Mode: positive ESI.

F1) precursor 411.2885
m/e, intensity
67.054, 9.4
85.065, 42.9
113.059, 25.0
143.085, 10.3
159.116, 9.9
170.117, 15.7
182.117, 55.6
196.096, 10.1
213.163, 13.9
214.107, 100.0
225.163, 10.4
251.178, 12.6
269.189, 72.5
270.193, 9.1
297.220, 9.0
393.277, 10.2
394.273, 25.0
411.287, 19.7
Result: The ion is C27H39O3+. A better scan would help confirm this. Observed at 6.1 min.

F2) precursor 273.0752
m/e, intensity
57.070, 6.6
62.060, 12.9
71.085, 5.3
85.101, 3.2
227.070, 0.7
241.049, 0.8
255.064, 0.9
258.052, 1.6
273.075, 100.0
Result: Likely formula C15H12O5 ([M+H]+, ion C15H13O5+). Observed at 6.2 min.

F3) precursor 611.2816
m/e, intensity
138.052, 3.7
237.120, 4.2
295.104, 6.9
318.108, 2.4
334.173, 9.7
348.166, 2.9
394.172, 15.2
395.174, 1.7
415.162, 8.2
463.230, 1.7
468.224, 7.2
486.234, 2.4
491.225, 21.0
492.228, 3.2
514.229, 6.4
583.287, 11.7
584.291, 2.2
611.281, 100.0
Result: Tentative composition C33H40N4NaO6+. Estimated probability 0.58. Observed at 6.2 min.
Ranked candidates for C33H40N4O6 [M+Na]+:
- CC(C)C1NC(=O)C2CCCN2C(=O)C(Cc2ccccc2)NC(=O)C(Cc2ccccc2)OC(=O)C2CCCN2C1=O (in silico) 0.13
- something else 0.87
Peak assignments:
- 611.281 precursor
- 583.287 C32H40N4NaO5+ loss of CO
- 514.229 C28H33N3NaO5+ loss of C5H7NO
- 491.225 C25H32N4NaO5+
- 486.234 C27H33N3NaO4+
- 468.224 C27H31N3NaO3+
- 463.230 C24H32N4NaO4+
- 415.162 C23H24N2NaO4+
- 394.172 C20H25N3NaO4+
- 334.173 C15H25N3NaO4+
- 295.104 C15H16N2NaO3+
- 237.120 C10H18N2NaO3+
- 138.052 C5H9NNaO2+

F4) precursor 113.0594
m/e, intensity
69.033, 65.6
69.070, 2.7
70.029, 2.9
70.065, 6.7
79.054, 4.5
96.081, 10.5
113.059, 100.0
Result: Low-mass fragments fit 79.054 C6H7+, 69.033 C4H5O+. No formula scored well. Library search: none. Observed at 6.2 min.

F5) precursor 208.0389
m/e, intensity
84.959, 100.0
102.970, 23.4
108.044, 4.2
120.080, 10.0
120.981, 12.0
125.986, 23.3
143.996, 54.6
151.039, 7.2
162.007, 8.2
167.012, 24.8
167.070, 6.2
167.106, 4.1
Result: Likely calcium adduct ion: CaC7H10N3O2+. A better scan would help confirm this. Estimated probability 0.79. Observed at 6.2 min.

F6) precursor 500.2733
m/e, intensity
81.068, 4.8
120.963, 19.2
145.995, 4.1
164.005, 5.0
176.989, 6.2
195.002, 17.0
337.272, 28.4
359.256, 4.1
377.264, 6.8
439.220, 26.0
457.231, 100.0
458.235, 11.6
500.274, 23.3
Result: Tentatively the lipid LPE 18:2 (C23H44NO7P, [M+Na]+). Estimated probability 0.53. Observed at 6.2 min.
Peak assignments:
- 500.274 precursor
- 457.231 C21H39NaO7P+ loss of C2H5N
- 439.220 C21H37NaO6P+ loss of C2H7NO
- 377.264 C21H38NaO4+
- 337.272 C21H37O3+
- 195.002 C3H9NaO6P+

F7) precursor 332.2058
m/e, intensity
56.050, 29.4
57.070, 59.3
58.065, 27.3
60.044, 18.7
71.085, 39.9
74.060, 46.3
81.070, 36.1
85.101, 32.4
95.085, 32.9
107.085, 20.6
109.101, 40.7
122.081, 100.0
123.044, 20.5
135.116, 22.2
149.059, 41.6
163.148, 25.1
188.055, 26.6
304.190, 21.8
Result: Tentative composition C16H30NO6+. This spectrum alone may not be enough to confirm it. Estimated probability 0.57. Observed at 6.2 min.
Peak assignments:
- 188.055 C7H10NO5+
- 163.148 C12H19+
- 149.059 C9H9O2+
- 135.116 C10H15+
- 123.044 C7H7O2+
- 109.101 C8H13+
- 107.085 C8H11+
- 95.085 C7H11+
- 85.101 C6H13+
- 81.070 C6H9+
- 71.085 C5H11+
- 57.070 C4H9+

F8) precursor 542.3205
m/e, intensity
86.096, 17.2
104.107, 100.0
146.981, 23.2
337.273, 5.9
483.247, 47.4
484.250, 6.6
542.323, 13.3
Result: Likely formula C26H50NO7P ([M+Na]+, ion C26H50NNaO7P+). Class: Glycerophospholipids. Estimated probability 0.96. Observed at 6.3 min.
Peak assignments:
- 542.323 precursor
- 483.247 C23H41NaO7P+ loss of C3H9N
- 337.273 C21H37O3+
- 146.981 C2H5NaO4P+
- 104.107 C5H14NO+
- 86.096 C5H12N+

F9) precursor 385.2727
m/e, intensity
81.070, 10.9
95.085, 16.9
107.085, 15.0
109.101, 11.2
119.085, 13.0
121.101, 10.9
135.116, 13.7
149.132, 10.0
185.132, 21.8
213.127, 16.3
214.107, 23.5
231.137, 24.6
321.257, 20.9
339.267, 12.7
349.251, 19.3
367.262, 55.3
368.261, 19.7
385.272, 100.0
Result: Tentatively terpestacin, CC1=CCC2(C)C(=O)C(O)=C(C(C)CO)C2CC=C(C)C(O)CCC(C)=CCC1 (C25H38O4, [M+H-H2O]+). Estimated probability 0.58. Observed at 6.3 min.
Ranked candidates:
- terpestacin, CC1=CCC2(C)C(=O)C(O)=C(C(C)CO)C2CC=C(C)C(O)CCC(C)=CCC1 as [M+H-H2O]+ 0.58
- C=C(C)C1CCC2(C)CCC3(C)CC4C(C(=O)C(O)C4C)C(C=O)=CCC3C12 as [M+H]+ 0.03
- something else 0.39
Peak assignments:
- 385.272 precursor
- 367.262 C25H35O2+ loss of H2O
- 349.251 C25H33O+ loss of 2 H2O
- 339.267 C24H35O+ loss of CH2O2
- 321.257 C24H33+ loss of CH2O2 + H2O
- 231.137 C15H19O2+
- 213.127 C15H17O+
- 185.132 C14H17+
- 149.132 C11H17+
- 135.116 C10H15+
- 121.101 C9H13+
- 119.085 C9H11+
- 109.101 C8H13+
- 107.085 C8H11+
- 95.085 C7H11+
- 81.070 C6H9+

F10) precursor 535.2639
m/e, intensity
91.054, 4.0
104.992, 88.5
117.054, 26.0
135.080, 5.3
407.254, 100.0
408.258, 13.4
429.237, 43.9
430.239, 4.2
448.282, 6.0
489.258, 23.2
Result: Neutral losses: CH2O2 to 489.258. Low-mass fragments fit 135.080 C9H11O+, 117.054 C5H9O3+. No formula scored well. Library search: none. Observed at 6.3 min.

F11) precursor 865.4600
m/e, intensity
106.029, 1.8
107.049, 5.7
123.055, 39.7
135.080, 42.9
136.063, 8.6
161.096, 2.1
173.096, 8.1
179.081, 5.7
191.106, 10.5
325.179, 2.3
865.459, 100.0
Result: Low-mass fragments fit 135.080 C9H11O+, 123.055 C6H7N2O+, 107.049 C7H7O+. No formula scored well. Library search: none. Observed at 6.3 min.

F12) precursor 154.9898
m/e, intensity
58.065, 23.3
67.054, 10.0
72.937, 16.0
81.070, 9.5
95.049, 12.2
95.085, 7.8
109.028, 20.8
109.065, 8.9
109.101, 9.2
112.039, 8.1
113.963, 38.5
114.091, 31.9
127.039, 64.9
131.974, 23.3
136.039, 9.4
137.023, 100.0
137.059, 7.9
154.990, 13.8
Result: Likely iron adduct ion: FeC4H7N2O+. A better scan would help confirm this. Estimated probability 0.91. Observed at 6.3 min.

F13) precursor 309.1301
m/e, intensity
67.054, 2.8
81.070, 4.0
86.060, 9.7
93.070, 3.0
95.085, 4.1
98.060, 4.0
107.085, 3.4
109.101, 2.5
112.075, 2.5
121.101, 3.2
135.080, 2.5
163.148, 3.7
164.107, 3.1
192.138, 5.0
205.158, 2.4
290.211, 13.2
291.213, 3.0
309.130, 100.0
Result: Tentative composition C14H22NaO6+. Estimated probability 0.59. Observed at 6.3 min.
Peak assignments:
- 309.130 precursor
- 163.148 C12H19+
- 135.080 C9H11O+
- 121.101 C9H13+
- 109.101 C8H13+
- 107.085 C8H11+
- 95.085 C7H11+
- 93.070 C7H9+
- 81.070 C6H9+
- 67.054 C5H7+

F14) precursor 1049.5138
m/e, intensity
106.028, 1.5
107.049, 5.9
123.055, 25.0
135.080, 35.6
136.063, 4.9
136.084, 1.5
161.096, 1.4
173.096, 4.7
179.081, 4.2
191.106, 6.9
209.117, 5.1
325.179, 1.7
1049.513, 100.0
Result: Low-mass fragments fit 135.080 C9H11O+, 123.055 C6H7N2O+, 107.049 C7H7O+. No formula scored well. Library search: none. Observed at 6.3 min.

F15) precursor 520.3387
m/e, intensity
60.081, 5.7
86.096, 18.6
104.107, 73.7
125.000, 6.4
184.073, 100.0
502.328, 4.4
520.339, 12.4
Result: Likely formula C26H50NO7P ([M+H]+, ion C26H51NO7P+). Class: Glycerophospholipids. Estimated probability 0.95. Observed at 6.3 min.
Peak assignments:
- 520.339 precursor
- 502.328 C26H49NO6P+ loss of H2O
- 184.073 C5H15NO4P+
- 125.000 C2H6O4P+
- 104.107 C5H14NO+
- 86.096 C5H12N+
- 60.081 C3H10N+

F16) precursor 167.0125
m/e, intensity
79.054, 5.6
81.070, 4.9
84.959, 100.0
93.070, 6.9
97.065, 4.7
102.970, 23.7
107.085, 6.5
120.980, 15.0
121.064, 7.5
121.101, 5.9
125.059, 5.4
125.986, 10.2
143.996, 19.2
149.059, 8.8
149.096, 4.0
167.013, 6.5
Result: Reads as inorganic or metal-containing ion. Estimated probability 0.80. Observed at 6.4 min.

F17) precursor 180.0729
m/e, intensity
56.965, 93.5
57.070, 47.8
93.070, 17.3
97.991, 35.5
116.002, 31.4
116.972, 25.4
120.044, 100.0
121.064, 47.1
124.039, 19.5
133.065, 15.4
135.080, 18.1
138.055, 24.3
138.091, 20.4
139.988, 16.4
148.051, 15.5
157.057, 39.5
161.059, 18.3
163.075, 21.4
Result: Tentative composition C10H11O3+. What was isolated is the M+1 isotope of that ion. Observed at 6.4 min.

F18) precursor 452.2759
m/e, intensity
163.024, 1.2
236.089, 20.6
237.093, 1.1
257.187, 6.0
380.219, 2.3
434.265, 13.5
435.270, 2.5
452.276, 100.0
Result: Tentatively Antibiotic PF 1052, CCC(C)C1C(=O)C(=C(O)C2C3C(C)CC(C)CC3C=CC2C2(C)OC2C)C(=O)N1C or a related isomer (C26H39NO4, [M+Na]+). Class: Pyrrolidines. Estimated probability 0.54. Observed at 6.4 min.
Ranked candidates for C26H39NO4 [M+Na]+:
- Antibiotic PF 1052, CCC(C)C1C(=O)C(=C(O)C2C3C(C)CC(C)CC3C=CC2C2(C)OC2C)C(=O)N1C 0.54
- C=C(C(C)O)C1C=CC2CC(C)CC(C)C2C1C(O)=C1C(=O)C(C(C)CC)N(C)C1=O 0.04
- Trichobotrysin A, CCC(C)C1C(=O)C(=C(O)C2C3C(C)CCCC3C=C(C)C2C2(C)OC2C)C(=O)N1C 0.04
- something else 0.38
Peak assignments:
- 452.276 precursor
- 434.265 C26H37NNaO3+ loss of H2O
- 380.219 C22H31NNaO3+ loss of C4H8O
- 257.187 C16H26NaO+
- 236.089 C10H15NNaO4+

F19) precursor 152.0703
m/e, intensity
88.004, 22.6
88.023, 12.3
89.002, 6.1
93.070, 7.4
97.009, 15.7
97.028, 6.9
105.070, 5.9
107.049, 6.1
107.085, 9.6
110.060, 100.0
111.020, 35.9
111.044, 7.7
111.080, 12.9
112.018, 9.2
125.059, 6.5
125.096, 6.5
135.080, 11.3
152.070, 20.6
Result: Likely formula C8H9NO2 ([M+H]+, ion C8H10NO2+). Observed at 6.4 min.

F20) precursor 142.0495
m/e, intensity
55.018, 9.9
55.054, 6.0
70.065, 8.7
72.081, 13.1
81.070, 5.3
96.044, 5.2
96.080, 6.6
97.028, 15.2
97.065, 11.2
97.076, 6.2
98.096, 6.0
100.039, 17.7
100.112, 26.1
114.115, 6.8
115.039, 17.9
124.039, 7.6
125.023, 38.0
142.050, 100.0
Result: The ion is C6H8NO3+. A better scan would help confirm this. Estimated probability 0.97. Observed at 6.4 min.
Peak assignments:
- 142.050 precursor
- 125.023 C6H5O3+ loss of NH3
- 124.039 C6H6NO2+ loss of H2O
- 115.039 C5H7O3+ loss of HCN
- 100.039 C4H6NO2+ loss of C2H2O
- 97.028 C5H5O2+ loss of CH3NO
- 96.044 C5H6NO+ loss of CH2O2
- 70.065 C4H8N+ loss of C2O3
- 55.054 C4H7+ loss of C2HNO3
- 55.018 C3H3O+ loss of C3H5NO2

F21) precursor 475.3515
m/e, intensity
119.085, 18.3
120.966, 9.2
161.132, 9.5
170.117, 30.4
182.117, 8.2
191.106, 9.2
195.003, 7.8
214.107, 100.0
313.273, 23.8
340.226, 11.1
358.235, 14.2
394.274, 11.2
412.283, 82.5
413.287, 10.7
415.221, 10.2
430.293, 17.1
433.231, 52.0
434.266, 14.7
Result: Neutral losses: C2H7N to 430.293. Low-mass fragments fit 170.117 C9H16NO2+, 161.132 C12H17+, 119.085 C9H11+. No formula scored well. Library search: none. Observed at 6.4 min.

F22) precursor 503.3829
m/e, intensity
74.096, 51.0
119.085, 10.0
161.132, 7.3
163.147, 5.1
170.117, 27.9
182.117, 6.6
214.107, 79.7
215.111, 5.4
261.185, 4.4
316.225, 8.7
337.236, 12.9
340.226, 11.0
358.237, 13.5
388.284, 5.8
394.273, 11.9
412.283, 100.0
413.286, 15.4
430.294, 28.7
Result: Low-mass fragments fit 170.117 C9H16NO2+, 163.147 C12H19+, 161.132 C12H17+, 119.085 C9H11+, 74.096 C4H12N+. Ranked ion formulas (unconfirmed): C30H51N2O4+ (67% of fragment height). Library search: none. Observed at 6.4 min.

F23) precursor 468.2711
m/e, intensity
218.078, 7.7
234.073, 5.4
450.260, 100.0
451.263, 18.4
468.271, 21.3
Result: Likely formula C26H39NO5 ([M+Na]+, ion C26H39NNaO5+). Estimated probability 0.88. Observed at 6.4 min.
Peak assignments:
- 468.271 precursor
- 450.260 C26H37NNaO4+ loss of H2O
- 234.073 C10H13NNaO4+
- 218.078 C10H13NNaO3+

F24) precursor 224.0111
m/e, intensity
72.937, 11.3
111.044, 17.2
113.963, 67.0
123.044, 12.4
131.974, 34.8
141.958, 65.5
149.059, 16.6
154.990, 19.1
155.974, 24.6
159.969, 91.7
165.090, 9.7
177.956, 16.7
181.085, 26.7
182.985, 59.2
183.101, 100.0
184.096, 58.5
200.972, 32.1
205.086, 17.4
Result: Likely iron adduct ion: FeC7H10N3O2+. Estimated probability 0.90. Observed at 6.5 min.

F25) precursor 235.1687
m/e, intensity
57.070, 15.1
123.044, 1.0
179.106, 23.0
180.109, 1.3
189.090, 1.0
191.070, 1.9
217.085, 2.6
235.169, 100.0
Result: [M+H]+ of C15H22O2, probably 3,5-Ditert-butyl-4-hydroxybenzaldehyde, CC(C)(C)c1cc(C=O)cc(C(C)(C)C)c1O. Estimated probability 0.87. Observed at 6.5 min.
Ranked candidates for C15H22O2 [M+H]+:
- 3,5-Ditert-butyl-4-hydroxybenzaldehyde, CC(C)(C)c1cc(C=O)cc(C(C)(C)C)c1O 0.87
- 3,5-Di-tert-butylsalicylaldehyde, CC(C)(C)c1cc(C=O)c(O)c(C(C)(C)C)c1 0.06
- something else 0.07
Peak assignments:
- 235.169 precursor
- 179.106 C11H15O2+ (piece *c1cc(C=O)cc(C(C)(C)C)c1O)
- 123.044 C7H7O2+
- 57.070 C4H9+ (piece *C(C)(C)C)

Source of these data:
Acquired on: Q Exactive
Sample metadata: run type: medium control; method: C18 reverse phase, positive ESI, Q Exactive; time: 3 weeks; extract: ethyl acetate; material: fungal culture extract
Dataset: Chemical and Genetic Fungal Diversity
